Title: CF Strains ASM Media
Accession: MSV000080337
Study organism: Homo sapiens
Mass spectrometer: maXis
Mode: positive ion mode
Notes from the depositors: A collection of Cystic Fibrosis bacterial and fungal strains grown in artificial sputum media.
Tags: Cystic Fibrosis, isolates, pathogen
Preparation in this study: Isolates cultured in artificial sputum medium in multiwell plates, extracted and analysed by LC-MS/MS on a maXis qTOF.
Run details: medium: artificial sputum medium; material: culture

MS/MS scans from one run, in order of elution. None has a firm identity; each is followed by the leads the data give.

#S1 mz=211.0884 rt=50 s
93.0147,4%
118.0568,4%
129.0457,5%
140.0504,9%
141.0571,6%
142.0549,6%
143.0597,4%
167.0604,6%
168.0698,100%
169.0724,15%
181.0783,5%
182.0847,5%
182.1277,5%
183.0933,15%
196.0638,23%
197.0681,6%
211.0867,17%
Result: Tentative composition C13H11N2O+. This scan alone may not settle the call.

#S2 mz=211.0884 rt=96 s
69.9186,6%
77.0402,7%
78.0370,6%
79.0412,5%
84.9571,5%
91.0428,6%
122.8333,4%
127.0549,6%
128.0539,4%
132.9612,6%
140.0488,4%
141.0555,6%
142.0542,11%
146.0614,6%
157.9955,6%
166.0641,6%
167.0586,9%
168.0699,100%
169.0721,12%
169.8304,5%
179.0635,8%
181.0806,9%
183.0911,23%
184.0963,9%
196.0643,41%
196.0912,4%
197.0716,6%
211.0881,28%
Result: The ion is C13H11N2O+. This scan alone may not settle the call. Much of the strong signal is not assigned to this ion.

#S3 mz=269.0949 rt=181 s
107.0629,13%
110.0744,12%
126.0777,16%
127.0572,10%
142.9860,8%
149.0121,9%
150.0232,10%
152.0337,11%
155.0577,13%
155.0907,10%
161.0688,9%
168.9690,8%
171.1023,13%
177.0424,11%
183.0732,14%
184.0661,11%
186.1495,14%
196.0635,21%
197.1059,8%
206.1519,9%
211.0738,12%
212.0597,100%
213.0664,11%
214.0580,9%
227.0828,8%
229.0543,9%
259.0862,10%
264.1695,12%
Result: Tentative formulas, best first: C12H17N2O3S+ (58% of fragment height). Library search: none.

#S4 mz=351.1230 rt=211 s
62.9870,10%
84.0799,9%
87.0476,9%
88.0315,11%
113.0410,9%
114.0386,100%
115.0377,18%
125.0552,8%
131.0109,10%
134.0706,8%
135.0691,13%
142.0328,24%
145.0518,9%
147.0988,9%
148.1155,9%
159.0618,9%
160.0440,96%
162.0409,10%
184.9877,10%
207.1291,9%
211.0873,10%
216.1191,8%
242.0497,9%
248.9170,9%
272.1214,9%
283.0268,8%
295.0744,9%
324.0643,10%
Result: Small ions: 84.0799 C5H10N+. No formula scored well. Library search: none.

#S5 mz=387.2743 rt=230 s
95.0870,7%
104.8672,6%
105.0706,7% C8H9+
123.1133,5%
149.0245,6%
156.1371,6%
178.1212,26%
179.1280,7%
186.1169,6%
194.0867,6%
205.0337,6%
205.1323,100%
206.1333,11%
207.1521,5%
218.0845,8%
224.0874,5%
232.9608,5%
236.1146,7%
253.1026,6%
282.1046,6%
289.0142,6%
311.1031,6%
315.0988,7%
323.1025,7%
340.1658,6%
344.1553,6%
367.2198,6%
370.1473,5%
Result: Tentative composition C20H36N4NaO2+. This scan alone may not settle the call.

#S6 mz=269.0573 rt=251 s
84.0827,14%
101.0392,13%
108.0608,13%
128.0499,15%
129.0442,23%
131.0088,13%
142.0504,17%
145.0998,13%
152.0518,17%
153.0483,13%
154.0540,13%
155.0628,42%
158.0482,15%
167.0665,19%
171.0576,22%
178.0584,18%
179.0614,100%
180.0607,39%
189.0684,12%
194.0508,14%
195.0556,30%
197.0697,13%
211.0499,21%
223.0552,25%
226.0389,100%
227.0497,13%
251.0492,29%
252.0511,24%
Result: Tentatively Phenazine-1,6-dicarboxylic acid, O=C(O)c1cccc2nc3c(C(=O)O)cccc3nc12 or a related isomer (C14H8N2O4, [M+H]+).

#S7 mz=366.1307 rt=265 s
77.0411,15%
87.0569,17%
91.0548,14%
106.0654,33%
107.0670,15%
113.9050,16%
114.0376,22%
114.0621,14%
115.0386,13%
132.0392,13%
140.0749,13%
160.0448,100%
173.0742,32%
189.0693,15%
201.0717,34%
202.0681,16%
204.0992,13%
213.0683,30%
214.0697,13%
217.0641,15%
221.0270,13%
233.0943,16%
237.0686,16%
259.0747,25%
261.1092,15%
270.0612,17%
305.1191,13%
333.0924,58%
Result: Small ions: 106.0654 C7H8N+, 91.0548 C7H7+. No formula scored well. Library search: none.

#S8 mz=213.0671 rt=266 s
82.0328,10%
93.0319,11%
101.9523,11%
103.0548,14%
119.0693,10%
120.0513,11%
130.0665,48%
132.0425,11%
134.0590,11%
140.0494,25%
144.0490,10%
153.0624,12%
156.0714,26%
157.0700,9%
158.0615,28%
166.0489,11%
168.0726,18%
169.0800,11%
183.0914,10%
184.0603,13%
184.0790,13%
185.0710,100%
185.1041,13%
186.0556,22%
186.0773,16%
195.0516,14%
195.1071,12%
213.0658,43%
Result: Tentatively 2-Amino-3H-phenoxazin-3-one, Nc1cc2nc3ccccc3oc-2cc1=O (C12H8N2O2, [M+H]+).

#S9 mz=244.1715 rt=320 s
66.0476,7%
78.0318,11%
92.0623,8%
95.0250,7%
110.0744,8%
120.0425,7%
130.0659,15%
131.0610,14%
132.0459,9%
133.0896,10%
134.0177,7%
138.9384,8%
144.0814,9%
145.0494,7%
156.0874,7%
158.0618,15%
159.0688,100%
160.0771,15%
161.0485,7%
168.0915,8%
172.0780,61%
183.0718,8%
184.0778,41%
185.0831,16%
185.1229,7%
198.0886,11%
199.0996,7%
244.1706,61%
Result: Ion C16H22NO+, likely [M+H]+ of C16H21NO; structure open.

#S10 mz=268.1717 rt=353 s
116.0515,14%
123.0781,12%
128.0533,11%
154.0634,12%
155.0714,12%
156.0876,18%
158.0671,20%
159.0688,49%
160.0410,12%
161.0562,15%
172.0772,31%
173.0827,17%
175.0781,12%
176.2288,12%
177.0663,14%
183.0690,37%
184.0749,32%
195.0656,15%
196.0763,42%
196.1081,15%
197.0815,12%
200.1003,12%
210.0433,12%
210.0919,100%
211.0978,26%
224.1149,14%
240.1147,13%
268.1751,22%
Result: Tentative formulas, best first: C18H22NO+ (47% of fragment height). Top candidate: [M+H]+ of C18H21NO. If C18H22NO+: assigned ions: 210.0919 C14H12NO+, 196.0763 C13H10NO+, 184.0749 C12H10NO+. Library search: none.

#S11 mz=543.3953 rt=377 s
187.8838,3%
270.1867,18% C18H24NO+
271.1870,5%
272.2015,100% C18H26NO+
273.2057,22%
274.2063,4%
Result: Tentative composition C36H51N2O2+.

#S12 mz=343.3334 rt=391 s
83.0884,6%
88.0786,6%
93.0703,5% C7H9+
95.0832,4%
105.0424,4%
107.0882,6%
157.0128,4%
157.1025,6%
168.0762,4%
170.0976,6%
172.1753,5%
196.1304,4%
228.0297,5%
228.0687,4%
245.0995,4%
261.0829,4%
279.0946,9%
287.2175,4%
294.2836,15%
296.2966,100% C19H38NO+ (CH5NO lost)
297.2987,25%
297.3533,4%
308.3012,9%
323.2993,5%
326.3059,15% C20H40NO2+ (NH3 lost)
327.3050,6%
335.1582,8%
343.3374,6%
Result: Tentative composition C20H43N2O2+. This scan alone may not settle the call.

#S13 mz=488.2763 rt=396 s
87.0792,13% C5H11O+
95.0910,13%
118.0883,11%
124.1123,12% C8H14N+
133.9695,11%
135.0069,13%
166.1079,14% C6H16NO4+
180.1133,14%
195.0043,18%
199.1148,12%
209.0892,11%
233.2370,11%
248.9611,11%
255.0735,11%
302.3442,12%
321.1048,13% C11H23NaO7P+
323.1741,11% C16H29NaO3P+
325.2731,83%
326.2721,14%
347.2483,19%
378.2025,11%
383.1674,11%
427.2213,30% C20H37NaO6P+ (C2H7NO lost)
445.2350,100% C20H39NaO7P+ (C2H5N lost)
446.2389,22%
447.2900,12%
461.1933,16%
488.2833,20%
Result: A weak lead: LPE 17:1, C22H44NO7P, [M+Na]+.

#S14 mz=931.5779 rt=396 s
152.1686,12%
186.0818,13%
281.1573,14%
294.2847,10%
300.2877,12% C18H38NO2+
325.2760,42%
325.3128,17% C21H41O2+
326.2768,12%
327.2967,12%
343.3358,12% C25H43+
353.3057,11%
448.2863,19%
448.3371,12%
449.2821,14%
465.0782,11%
466.2957,100%
467.2977,38%
467.3832,19%
475.2200,10%
488.2702,11%
501.2509,11%
512.2769,12%
521.2875,12%
550.3192,14%
587.2933,12%
600.1140,10%
631.2797,15%
725.7833,12%
Result: Tentative composition C44H89N2O14P2+. This scan alone may not settle the call.

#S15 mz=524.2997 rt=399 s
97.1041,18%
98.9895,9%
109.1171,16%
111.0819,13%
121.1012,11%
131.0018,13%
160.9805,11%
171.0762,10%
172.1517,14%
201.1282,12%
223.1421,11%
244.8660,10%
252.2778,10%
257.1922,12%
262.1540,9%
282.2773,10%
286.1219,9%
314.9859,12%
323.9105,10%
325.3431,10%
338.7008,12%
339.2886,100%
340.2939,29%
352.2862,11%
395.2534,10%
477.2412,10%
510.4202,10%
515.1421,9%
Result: A weak lead: LPS 18:1, C24H46NO9P, [M+H]+.

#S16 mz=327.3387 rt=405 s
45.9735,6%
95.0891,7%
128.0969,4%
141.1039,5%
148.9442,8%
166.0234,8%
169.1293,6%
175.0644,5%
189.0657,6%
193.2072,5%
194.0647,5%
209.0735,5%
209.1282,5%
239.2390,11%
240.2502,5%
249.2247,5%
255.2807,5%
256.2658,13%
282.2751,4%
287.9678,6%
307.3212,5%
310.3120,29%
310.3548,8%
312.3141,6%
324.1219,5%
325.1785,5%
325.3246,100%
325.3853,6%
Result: The ion is C20H43N2O+. This scan alone may not settle the call. Much of the strong signal is not assigned to this ion.

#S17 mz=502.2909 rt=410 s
98.9855,15%
105.0382,17%
105.0728,15%
137.0074,15%
145.1882,14%
148.0574,13%
195.0027,31% C3H9NaO6P+
212.0905,20%
220.1411,13%
233.1093,16%
234.1149,13%
282.0877,13%
337.2170,13%
339.2898,56%
340.2922,24%
341.3018,15%
369.0808,16%
379.2834,23% C21H40NaO4+
413.2857,13%
431.3241,13%
441.2429,29%
446.2261,14% C19H38NNaO7P+ (C4H8 lost)
451.8326,14%
459.2468,100% C21H41NaO7P+ (C2H5N lost)
460.2497,35%
461.2596,22%
471.5562,15%
502.2869,14% C23H46NNaO7P+ precursor
Result: Probably LPE 18:1, C23H46NO7P, as [M+Na]+.

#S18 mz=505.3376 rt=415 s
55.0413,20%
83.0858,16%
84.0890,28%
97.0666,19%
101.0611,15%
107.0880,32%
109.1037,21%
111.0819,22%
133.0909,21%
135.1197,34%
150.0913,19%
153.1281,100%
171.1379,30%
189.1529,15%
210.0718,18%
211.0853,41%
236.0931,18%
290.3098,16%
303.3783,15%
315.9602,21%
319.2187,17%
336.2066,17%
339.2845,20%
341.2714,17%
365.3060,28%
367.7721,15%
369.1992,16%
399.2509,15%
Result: The ion is C26H49O9+. This scan alone may not settle the call. Much of the strong signal is not assigned to this ion.

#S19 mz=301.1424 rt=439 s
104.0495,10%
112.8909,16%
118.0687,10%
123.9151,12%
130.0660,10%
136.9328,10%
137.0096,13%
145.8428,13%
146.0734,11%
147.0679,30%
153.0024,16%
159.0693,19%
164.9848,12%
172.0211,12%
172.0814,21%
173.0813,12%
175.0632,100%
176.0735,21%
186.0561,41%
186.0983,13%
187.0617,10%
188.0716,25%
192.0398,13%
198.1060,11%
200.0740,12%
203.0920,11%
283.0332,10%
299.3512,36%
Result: The ion is C16H22NaO4+. Another ion of the same compound would help confirm this. Much of the strong signal is not assigned to this ion.
